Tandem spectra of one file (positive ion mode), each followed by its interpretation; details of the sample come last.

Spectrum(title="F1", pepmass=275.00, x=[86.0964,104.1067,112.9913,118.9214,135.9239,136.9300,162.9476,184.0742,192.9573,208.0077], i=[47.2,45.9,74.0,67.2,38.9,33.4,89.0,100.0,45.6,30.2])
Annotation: No confident formula. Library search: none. RT 15.0 min.

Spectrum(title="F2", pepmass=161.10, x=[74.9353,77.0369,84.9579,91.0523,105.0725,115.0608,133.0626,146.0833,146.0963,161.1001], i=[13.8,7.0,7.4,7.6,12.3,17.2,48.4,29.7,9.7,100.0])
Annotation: No confident formula. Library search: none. The spectrum may be mixed. RT 15.0 min.

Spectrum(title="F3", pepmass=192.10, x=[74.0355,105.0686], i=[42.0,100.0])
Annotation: Reads as inorganic or metal-containing ion. A better scan would help confirm this. (p = 0.78). RT 15.1 min.

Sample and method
Source: Mus musculus
Mass spectrometer: ABI Sciex 5600 TripleTOF
Treatment: none (chow diet)
Material: serum
Genotype: Ahr knockout (Ahr-/-)
This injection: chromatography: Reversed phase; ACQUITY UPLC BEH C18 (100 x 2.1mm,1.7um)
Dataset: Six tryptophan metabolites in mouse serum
